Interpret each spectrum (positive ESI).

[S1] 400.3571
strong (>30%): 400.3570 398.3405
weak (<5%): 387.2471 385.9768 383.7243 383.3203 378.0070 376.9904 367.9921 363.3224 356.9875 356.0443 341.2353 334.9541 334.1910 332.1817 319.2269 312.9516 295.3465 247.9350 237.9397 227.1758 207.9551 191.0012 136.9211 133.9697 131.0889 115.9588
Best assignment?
Ion formula C27H46NO+; adduct and structure open. This scan alone may not settle the call. Retention 4.5 min.

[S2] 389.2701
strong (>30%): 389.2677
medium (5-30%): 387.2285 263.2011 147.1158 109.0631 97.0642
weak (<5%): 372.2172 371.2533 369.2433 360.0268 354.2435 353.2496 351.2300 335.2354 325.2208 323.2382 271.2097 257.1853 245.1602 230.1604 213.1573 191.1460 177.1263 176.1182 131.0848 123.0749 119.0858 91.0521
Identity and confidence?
Ion formula C24H37O4+; adduct and structure open. This scan alone may not settle the call. Retention 4.8 min.

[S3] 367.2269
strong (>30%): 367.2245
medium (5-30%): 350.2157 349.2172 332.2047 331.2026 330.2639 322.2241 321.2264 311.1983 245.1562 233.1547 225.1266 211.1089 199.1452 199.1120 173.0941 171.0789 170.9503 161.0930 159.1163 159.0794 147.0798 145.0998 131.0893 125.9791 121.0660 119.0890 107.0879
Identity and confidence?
Ion formula C24H31O3+; adduct and structure open. This scan alone may not settle the call. Retention 4.6 min.

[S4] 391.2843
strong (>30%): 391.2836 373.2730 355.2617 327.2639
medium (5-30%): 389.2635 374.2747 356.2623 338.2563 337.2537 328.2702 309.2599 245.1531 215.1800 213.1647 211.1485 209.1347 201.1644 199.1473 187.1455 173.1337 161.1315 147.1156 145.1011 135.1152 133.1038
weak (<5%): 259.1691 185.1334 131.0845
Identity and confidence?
[M+H-H2O]+ of C24H40O5; a weak lead is cholic acid, CC(CCC(=O)O)C1CCC2C3C(O)CC4CC(O)CCC4(C)C3CC(O)C12C or something close to it. Likely class: Steroids and steroid derivatives. Estimated probability 0.57. Retention 4.9 min.
Candidates, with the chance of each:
3beta-Hydroxy-11-oxo-5beta-cholan-24-oic Acid, CC(CCC(=O)O)C1CCC2C3CCC4CC(O)CCC4(C)C3C(=O)CC12C as [M+H]+ (6%)
cholic acid, CC(CCC(=O)O)C1CCC2C3C(O)CC4CC(O)CCC4(C)C3CC(O)C12C as [M+H-H2O]+ (4%)
3a,7k-chenodeoxy-cholic-acid, CC(CCC(=O)O)C1CCC2C3C(=O)CC4CC(O)CCC4(C)C3CCC12C as [M+H]+ (4%)
something else (86%)
Peak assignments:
m/z 391.2836 C24H39O4+ precursor
m/z 373.2730 C24H37O3+ (loss of H2O)
m/z 355.2617 C24H35O2+ (loss of 2 H2O)
m/z 337.2537 C24H33O+ (loss of 3 H2O)
m/z 259.1691 C17H23O2+
m/z 245.1531 C16H21O2+
m/z 215.1800 C16H23+
m/z 211.1485 C16H19+
m/z 201.1644 C15H21+
m/z 199.1473 C15H19+
m/z 161.1315 C12H17+
m/z 147.1156 C11H15+
m/z 145.1011 C11H13+
m/z 131.0845 C10H11+

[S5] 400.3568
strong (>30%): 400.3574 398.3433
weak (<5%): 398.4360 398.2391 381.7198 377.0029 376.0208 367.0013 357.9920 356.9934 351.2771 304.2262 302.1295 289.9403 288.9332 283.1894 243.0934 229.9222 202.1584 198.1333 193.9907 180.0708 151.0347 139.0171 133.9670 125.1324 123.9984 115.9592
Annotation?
Tentative composition C27H46NO+. Retention 4.5 min.

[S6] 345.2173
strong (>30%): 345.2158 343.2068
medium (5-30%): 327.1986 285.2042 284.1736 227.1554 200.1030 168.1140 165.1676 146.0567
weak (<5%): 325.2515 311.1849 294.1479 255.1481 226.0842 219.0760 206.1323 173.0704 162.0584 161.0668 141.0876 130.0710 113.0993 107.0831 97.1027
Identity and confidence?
Tentative composition C20H29N2O3+. This scan alone may not settle the call. Some main peaks are unassigned, so the spectrum may be mixed. Retention 4.8 min.

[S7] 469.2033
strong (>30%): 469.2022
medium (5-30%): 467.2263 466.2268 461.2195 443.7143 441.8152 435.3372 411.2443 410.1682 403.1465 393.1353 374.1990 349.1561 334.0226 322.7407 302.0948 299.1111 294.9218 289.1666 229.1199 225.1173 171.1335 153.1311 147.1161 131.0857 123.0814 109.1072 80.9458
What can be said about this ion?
Tentative composition C21H34NaO10+. This scan alone may not settle the call. Retention 4.8 min.

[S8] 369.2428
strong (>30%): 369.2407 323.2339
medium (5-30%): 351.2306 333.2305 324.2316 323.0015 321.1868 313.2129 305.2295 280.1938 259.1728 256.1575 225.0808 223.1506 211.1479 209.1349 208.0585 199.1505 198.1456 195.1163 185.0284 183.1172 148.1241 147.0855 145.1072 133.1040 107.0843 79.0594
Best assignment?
Tentative composition C24H33O3+. Retention 4.8 min.

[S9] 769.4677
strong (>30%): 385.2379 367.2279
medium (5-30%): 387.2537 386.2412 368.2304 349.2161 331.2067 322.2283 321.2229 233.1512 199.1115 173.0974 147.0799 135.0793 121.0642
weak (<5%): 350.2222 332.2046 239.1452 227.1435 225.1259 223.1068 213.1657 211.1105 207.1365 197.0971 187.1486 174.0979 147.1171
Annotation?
Tentative composition C48H65O8+. Estimated probability 0.82. Retention 4.6 min.
Peak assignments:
m/z 387.2537 C24H35O4+
m/z 385.2379 C24H33O4+
m/z 367.2279 C24H31O3+
m/z 349.2161 C24H29O2+
m/z 331.2067 C24H27O+
m/z 225.1259 C16H17O+
m/z 211.1105 C15H15O+
m/z 207.1365 C13H19O2+
m/z 199.1115 C14H15O+
m/z 147.0799 C10H11O+
m/z 135.0793 C9H11O+
m/z 121.0642 C8H9O+

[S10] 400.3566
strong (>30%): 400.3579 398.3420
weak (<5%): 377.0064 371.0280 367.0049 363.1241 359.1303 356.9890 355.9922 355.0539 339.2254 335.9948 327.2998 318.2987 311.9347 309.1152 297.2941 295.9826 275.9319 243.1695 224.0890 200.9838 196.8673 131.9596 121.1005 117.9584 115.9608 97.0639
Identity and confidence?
Ion formula C27H46NO+; adduct and structure open. This scan alone may not settle the call. Retention 4.5 min.

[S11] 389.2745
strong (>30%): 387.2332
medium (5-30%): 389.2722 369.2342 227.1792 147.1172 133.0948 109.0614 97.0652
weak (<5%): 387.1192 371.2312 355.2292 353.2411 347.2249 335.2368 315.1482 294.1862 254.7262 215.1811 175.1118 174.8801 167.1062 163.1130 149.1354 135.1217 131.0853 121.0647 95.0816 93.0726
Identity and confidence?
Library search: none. Formula: undetermined. By mass alone: 147.1172 C11H15+, 97.0652 C6H9O+. Retention 4.8 min.

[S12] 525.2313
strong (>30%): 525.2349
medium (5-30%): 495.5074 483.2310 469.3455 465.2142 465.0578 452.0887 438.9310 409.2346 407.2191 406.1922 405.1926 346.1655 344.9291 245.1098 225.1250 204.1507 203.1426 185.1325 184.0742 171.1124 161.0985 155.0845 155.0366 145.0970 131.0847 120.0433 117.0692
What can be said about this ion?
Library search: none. Formula: undetermined. By mass alone: 155.0845 C12H11+, 131.0847 C10H11+, 117.0692 C9H9+. Retention 4.8 min.

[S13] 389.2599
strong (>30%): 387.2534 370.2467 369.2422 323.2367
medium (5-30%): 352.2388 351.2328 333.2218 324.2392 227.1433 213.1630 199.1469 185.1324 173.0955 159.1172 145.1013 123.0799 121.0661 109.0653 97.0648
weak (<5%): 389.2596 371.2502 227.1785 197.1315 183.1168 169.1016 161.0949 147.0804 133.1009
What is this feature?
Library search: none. Formula: undetermined. By mass alone: 159.1172 C12H15+, 145.1013 C11H13+, 109.0653 C7H9O+. Retention 4.7 min.

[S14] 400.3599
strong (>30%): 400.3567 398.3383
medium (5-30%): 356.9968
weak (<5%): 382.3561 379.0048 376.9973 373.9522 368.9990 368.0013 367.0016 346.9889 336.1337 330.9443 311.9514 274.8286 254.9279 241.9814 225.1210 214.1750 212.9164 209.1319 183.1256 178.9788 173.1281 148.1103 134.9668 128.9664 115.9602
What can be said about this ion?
Tentative composition C27H46NO+. This scan alone may not settle the call. Retention 4.5 min.

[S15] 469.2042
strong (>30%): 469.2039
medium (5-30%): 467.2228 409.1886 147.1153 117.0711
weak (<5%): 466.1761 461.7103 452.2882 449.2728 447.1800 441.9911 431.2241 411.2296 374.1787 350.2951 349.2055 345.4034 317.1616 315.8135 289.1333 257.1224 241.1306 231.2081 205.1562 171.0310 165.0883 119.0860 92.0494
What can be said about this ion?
Tentative composition C21H34NaO10+. This scan alone may not settle the call. Retention 4.8 min.

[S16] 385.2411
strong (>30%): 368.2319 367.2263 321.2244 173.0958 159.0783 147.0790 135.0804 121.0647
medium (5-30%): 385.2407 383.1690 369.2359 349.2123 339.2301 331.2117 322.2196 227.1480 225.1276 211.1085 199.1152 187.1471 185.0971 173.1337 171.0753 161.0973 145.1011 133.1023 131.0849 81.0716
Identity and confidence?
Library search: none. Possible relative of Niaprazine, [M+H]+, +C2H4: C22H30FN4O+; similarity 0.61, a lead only. Formula: undetermined. Neutral losses: CH2O2 + H2O to 321.2244. By mass alone: 145.1011 C11H13+, 131.0849 C10H11+. Retention 4.6 min.

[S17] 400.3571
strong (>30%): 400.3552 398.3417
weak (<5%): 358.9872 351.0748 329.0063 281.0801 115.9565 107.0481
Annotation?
Ion formula C27H46NO+; adduct and structure open. This scan alone may not settle the call. Retention 4.7 min.

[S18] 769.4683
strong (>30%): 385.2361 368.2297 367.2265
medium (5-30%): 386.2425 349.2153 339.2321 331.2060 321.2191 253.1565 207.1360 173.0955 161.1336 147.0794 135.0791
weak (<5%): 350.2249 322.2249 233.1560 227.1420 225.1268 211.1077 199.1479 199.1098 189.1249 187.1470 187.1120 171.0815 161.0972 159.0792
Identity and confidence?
Tentative composition C48H65O8+. Estimated probability 0.82. Retention 4.6 min.
Peak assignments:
m/z 386.2425 C24H34O4+•
m/z 385.2361 C24H33O4+
m/z 367.2265 C24H31O3+
m/z 349.2153 C24H29O2+
m/z 339.2321 C23H31O2+
m/z 331.2060 C24H27O+
m/z 321.2191 C23H29O+
m/z 227.1420 C16H19O+
m/z 225.1268 C16H17O+
m/z 173.0955 C12H13O+
m/z 159.0792 C11H11O+
m/z 147.0794 C10H11O+

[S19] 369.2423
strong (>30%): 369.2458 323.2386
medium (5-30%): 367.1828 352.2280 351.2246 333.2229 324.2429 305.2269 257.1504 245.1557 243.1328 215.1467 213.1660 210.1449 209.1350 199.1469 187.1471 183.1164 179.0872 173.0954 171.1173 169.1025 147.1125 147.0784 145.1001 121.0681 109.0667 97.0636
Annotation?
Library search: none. Formula: undetermined. Neutral losses: CH2O2 + H2O to 305.2269. By mass alone: 171.1173 C13H15+, 147.1125 C6H15N2O2+, 145.1001 C11H13+. Retention 4.7 min.

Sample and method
Organism or sample type: Homo sapiens
MS platform: maXis
Study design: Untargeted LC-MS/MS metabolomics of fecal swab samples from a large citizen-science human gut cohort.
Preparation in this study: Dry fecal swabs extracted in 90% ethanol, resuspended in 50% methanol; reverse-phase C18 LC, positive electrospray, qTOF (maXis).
Clinical group: unhealthy (not otherwise specified)
Material: feces
Extract: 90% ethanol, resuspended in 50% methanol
Project: AmericanGut3K dataset
Keywords: Fecal
MassIVE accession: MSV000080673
